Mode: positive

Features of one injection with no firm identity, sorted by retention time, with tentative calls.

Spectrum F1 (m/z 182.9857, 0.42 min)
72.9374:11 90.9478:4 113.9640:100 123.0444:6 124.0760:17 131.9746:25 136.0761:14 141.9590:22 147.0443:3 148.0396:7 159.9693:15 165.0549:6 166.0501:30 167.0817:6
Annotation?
Reads as inorganic or metal-containing ion.

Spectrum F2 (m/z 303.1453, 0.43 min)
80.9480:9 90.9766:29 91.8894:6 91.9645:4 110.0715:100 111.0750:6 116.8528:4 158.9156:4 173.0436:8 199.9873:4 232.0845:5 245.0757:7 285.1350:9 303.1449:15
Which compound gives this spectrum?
C15H19N4O3+; most likely C15H18N4O3 as [M+H]+. No structure assigned. Class: Carboxylic acids and derivatives. A better scan would help confirm this.
Peaks: 303.1449 C15H19N4O3+ precursor; 285.1350 C15H17N4O2+ loss of H2O; 110.0715 C5H8N3+ loss of C10H11NO3
Chance of each structure for C15H18N4O3 [M+H]+: 17% Histidinyl-Phenylalanine, NC(Cc1cnc[nH]1)C(=O)NC(Cc1ccccc1)C(=O)O; 4% Phe-his, NC(Cc1ccccc1)C(=O)NC(Cc1cnc[nH]1)C(=O)O; 79% none of these

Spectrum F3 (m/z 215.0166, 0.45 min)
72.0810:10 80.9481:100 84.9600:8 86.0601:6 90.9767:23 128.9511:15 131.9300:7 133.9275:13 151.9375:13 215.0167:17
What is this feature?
Reads as inorganic or metal-containing ion.

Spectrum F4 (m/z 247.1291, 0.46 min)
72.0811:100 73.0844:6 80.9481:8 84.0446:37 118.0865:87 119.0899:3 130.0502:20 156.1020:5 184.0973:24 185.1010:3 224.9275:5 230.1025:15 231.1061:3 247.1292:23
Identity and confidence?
Likely gamma-glutamylvaline, CC(C)C(NC(=O)CCC(N)C(=O)O)C(=O)O (C10H18N2O5, [M+H]+).
Peaks: 247.1292 C10H19N2O5+ precursor; 230.1025 C10H16NO5+ loss of NH3; 184.0973 C9H14NO3+ loss of CH5NO2; 156.1020 C8H14NO2+ loss of C2H5NO3; 130.0502 C5H8NO3+ (piece *C(=O)CCC(N)C(=O)O); 118.0865 C5H12NO2+ (piece *NC(C(=O)O)C(C)C); 84.0446 C4H6NO+ loss of C6H13NO4; 72.0811 C4H10N+ valine immonium
Chance of each structure for C10H18N2O5 [M+H]+: 70% gamma-glutamylvaline, CC(C)C(NC(=O)CCC(N)C(=O)O)C(=O)O; 4% 2-amino-5-[[(1S)-1-carboxybutyl]amino]-5-oxopentanoic acid, CCCC(NC(=O)CCC(N)C(=O)O)C(=O)O; 26% none of these

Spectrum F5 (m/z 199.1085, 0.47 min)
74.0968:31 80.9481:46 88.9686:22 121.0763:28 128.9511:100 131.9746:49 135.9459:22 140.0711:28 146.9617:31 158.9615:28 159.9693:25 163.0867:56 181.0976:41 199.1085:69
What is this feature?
C9H15N2O3+; most likely C9H14N2O3 as [M+H]+. No structure assigned. Much of the strong signal is not assigned to this ion.

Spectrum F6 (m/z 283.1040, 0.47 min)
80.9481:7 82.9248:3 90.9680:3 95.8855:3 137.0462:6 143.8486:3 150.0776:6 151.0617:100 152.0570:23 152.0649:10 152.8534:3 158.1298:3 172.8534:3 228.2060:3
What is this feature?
C11H15N4O5+; most likely C11H14N4O5 as [M+H]+. No structure assigned.
Peaks: 151.0617 C6H7N4O+ loss of C5H8O4; 137.0462 C5H5N4O+ loss of C6H10O4
Chance of each structure for C11H14N4O5 [M+H]+: 20% 1-Methylinosine, Cn1cnc2c(ncn2C2OC(CO)C(O)C2O)c1=O; 15% 6-O-methylinosine, COc1ncnc2c1ncn2C1OC(CO)C(O)C1O; 3% Cn1cnc(=O)c2ncn(C3OC(CO)C(O)C3O)c21; 3% dehydrocoformycin, O=C1CNC=Nc2c1ncn2C1OC(CO)C(O)C1O; 59% none of these

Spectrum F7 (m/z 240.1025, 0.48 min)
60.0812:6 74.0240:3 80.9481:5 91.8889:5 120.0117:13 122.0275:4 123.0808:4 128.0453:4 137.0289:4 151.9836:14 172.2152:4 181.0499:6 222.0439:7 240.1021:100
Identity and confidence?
Fragments with one fitting formula: 74.0240 C2H4NO2+, 60.0812 C3H10N+.

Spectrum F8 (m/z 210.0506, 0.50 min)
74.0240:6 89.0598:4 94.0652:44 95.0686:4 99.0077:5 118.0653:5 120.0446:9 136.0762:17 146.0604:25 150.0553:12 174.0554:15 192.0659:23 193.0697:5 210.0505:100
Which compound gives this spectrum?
Fragments with one fitting formula: 99.0077 C4H3O3+, 74.0240 C2H4NO2+.

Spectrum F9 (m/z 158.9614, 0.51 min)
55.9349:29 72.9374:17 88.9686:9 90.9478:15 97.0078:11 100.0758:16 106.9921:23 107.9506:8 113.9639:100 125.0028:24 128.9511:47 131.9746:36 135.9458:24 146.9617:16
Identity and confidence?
Reads as inorganic or metal-containing ion.

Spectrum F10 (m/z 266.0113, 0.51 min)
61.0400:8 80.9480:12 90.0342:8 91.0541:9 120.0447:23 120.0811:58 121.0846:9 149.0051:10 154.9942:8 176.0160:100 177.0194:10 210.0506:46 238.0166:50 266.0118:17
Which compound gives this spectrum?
Precursor loses CO to 238.0166. Fragments with one fitting formula: 91.0541 C7H7+, 90.0342 C6H4N+.

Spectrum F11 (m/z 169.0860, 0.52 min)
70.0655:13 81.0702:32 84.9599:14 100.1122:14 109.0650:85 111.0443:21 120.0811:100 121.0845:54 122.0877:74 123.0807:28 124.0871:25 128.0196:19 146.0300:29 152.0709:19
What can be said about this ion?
Precursor loses CH2O2 to 123.0807, C2H4O2 to 109.0650. Fragments with one fitting formula: 124.0871 C6H10N3+, 123.0807 C8H11O+, 120.0811 C8H10N+, 111.0443 C6H7O2+, 109.0650 C7H9O+, 81.0702 C6H9+.

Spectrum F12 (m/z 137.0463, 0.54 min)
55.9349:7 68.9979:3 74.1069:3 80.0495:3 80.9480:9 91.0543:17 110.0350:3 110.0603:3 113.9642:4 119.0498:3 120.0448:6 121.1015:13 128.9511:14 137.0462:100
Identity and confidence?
The ion is C5H5N4O+. A better scan would help confirm this.

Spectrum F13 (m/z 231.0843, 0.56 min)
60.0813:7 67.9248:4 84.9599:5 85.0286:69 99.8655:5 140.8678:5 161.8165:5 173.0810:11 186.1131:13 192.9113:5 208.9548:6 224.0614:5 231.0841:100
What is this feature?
C8H16NaO6+; most likely C8H16O6 as [M+Na]+. No structure assigned. A better scan would help confirm this.
Peaks: 231.0841 C8H16NaO6+ precursor; 173.0810 C8H13O4+ loss of H3NaO2; 85.0286 C4H5O2+ loss of C4H11NaO4
Chance of each structure for C8H16O6 [M+Na]+: 12% Eleutheroside C, CCOC1OC(CO)C(O)C(O)C1O; 3% 2-(2-hydroxyethoxy)-6-methyloxane-3,4,5-triol, CC1OC(OCCO)C(O)C(O)C1O; 85% none of these

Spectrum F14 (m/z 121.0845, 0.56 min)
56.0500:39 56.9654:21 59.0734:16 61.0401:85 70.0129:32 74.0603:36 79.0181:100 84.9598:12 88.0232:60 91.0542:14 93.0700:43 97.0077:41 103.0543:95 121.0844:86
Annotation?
Fragments with one fitting formula: 74.0603 C3H8NO+.

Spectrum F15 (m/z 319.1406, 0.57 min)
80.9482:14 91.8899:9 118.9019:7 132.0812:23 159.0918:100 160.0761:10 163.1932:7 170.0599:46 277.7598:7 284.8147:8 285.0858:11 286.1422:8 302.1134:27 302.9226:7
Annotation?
Candidate ion formulas, none certain: C15H19N4O4+ 0.94. Top candidate: [M+H]+ of C15H18N4O4. Under C15H19N4O4+: fragments: 302.1134 C15H16N3O4+, 170.0599 C11H8NO+, 160.0761 C10H10NO+, 159.0918 C10H11N2+, 132.0812 C9H10N+. Precursor loses NH3 to 302.1134.

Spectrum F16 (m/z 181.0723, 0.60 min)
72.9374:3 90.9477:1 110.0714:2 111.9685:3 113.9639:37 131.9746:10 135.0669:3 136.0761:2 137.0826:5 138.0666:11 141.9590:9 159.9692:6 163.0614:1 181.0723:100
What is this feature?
The ion is C7H9N4O2+.

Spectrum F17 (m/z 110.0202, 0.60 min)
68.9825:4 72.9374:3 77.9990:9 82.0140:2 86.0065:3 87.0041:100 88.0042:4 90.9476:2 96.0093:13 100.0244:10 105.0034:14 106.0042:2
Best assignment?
Probably not a sample metabolite as such: magnesium adduct ion, MgC2H4N3O+.

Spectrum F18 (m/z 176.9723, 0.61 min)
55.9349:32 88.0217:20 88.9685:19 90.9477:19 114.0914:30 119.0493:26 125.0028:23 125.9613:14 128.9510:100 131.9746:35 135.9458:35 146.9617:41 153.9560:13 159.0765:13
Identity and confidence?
Reads as inorganic or metal-containing ion.

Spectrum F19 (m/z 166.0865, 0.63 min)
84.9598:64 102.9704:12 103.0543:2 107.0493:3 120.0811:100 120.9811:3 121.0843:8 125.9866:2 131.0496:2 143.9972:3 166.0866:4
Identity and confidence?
Likely Phenylalanine, NC(Cc1ccccc1)C(=O)O (C9H11NO2, [M+H]+).
Peaks: 166.0866 C9H12NO2+ precursor; 120.0811 C8H10N+ phenylalanine immonium
Chance of each structure for C9H11NO2 [M+H]+: 83% Phenylalanine, NC(Cc1ccccc1)C(=O)O; 17% none of these

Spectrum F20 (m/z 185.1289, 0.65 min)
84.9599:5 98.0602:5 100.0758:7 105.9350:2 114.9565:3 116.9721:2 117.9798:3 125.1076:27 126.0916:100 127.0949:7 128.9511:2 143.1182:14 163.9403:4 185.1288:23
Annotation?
Tentatively N-[3-(2-oxopyrrolidin-1-yl)propyl]acetamide, CC(=O)NCCCN1CCCC1=O (C9H16N2O2, [M+H]+).
Peaks: 185.1288 C9H17N2O2+ precursor; 143.1182 C7H15N2O+ loss of C2H2O; 126.0916 C7H12NO+ loss of C2H5NO; 125.1076 C7H13N2+ loss of C2H4O2; 100.0758 C5H10NO+ loss of C4H7NO; 98.0602 C5H8NO+ loss of C4H9NO
Chance of each structure for C9H16N2O2 [M+H]+: 64% N-[3-(2-oxopyrrolidin-1-yl)propyl]acetamide, CC(=O)NCCCN1CCCC1=O; 36% none of these

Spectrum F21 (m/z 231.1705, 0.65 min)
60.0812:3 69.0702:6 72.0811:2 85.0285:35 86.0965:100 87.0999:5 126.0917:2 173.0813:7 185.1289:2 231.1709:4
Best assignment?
C11H23N2O3+; most likely C11H22N2O3 as [M+H]+. No structure assigned. Class: Carboxylic acids and derivatives.
Peaks: 231.1709 C11H23N2O3+ precursor; 86.0965 C5H12N+ loss of C6H11NO3; 85.0285 C4H5O2+ loss of C7H18N2O; 69.0702 C5H9+ loss of C6H14N2O3
Chance of each structure for C11H22N2O3 [M+H]+: 11% H-Ile-Val-OH, CCC(C)C(N)C(=O)NC(C(=O)O)C(C)C; 5% Leucylvaline, CC(C)CC(N)C(=O)NC(C(=O)O)C(C)C; 84% none of these

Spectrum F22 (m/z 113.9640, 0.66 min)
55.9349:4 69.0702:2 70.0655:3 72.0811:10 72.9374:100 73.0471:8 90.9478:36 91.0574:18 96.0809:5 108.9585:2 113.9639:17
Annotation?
Probably not a sample metabolite as such: iron adduct ion, FeC2H4NO+.

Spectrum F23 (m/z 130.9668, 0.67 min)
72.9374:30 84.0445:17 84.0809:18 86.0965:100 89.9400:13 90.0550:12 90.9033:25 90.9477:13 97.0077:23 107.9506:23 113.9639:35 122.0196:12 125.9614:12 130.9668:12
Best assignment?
Probably not a sample metabolite as such: iron adduct ion, FeC2H5NO2+.

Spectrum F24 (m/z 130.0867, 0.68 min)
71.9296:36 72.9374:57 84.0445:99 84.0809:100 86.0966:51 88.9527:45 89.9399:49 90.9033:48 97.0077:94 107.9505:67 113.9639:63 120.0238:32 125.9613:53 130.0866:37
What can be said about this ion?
C6H12NO2+; most likely C6H11NO2 as [M+H]+. No structure assigned. Much of the strong signal is not assigned to this ion.

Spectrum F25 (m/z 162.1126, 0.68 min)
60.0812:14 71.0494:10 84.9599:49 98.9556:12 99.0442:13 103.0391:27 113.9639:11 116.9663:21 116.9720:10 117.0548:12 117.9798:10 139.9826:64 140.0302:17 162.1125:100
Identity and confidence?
The ion is C7H16NO3+. Much of the strong signal is not assigned to this ion.

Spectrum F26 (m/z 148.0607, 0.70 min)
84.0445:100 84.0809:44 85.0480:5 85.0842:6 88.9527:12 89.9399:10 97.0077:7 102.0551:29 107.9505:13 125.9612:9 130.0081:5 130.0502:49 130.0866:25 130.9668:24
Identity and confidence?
Likely glutamic acid, NC(CCC(=O)O)C(=O)O (C5H9NO4, [M+H]+). Class: Carboxylic acids and derivatives. A better scan would help confirm this.
Peaks: 130.0502 C5H8NO3+ loss of H2O; 102.0551 C4H8NO2+ loss of CH2O2; 84.0445 C4H6NO+ loss of CH2O2 + H2O
Chance of each structure for C5H9NO4 [M+H]+: 89% glutamic acid, NC(CCC(=O)O)C(=O)O; 11% none of these

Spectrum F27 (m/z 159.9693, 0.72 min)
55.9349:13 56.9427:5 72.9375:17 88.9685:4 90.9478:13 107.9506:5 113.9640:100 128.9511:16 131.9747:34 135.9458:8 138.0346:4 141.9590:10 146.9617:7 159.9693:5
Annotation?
Reads as inorganic or metal-containing ion.

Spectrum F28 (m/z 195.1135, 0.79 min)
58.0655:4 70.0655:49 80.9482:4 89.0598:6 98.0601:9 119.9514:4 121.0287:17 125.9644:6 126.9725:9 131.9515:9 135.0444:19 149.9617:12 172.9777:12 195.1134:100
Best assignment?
Tentatively O=C1C2CCCN2C(=O)C2CCCN12 or a related isomer (C10H14N2O2, [M+H]+).
Peaks: 195.1134 C10H15N2O2+ precursor; 135.0444 C8H7O2+ loss of C2H8N2; 121.0287 C7H5O2+ loss of C3H10N2; 98.0601 C5H8NO+ loss of C5H7NO; 70.0655 C4H8N+ loss of C6H7NO2; 58.0655 C3H8N+ loss of C7H7NO2
Chance of each structure for C10H14N2O2 [M+H]+: 58% O=C1C2CCCN2C(=O)C2CCCN12; 3% C=CCC1NC(=O)C2CCCN2C1=O; 39% none of these

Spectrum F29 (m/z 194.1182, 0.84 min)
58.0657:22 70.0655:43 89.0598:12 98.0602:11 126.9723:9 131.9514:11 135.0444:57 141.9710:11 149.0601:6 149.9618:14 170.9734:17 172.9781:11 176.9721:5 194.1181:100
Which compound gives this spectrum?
Tentative composition C11H16NO2+.
Peaks: 194.1181 C11H16NO2+ precursor; 149.0601 C9H9O2+ loss of C2H7N; 135.0444 C8H7O2+ loss of C3H9N; 98.0602 C5H8NO+ loss of C6H8O; 70.0655 C4H8N+ loss of C7H8O2; 58.0657 C3H8N+ loss of C8H8O2
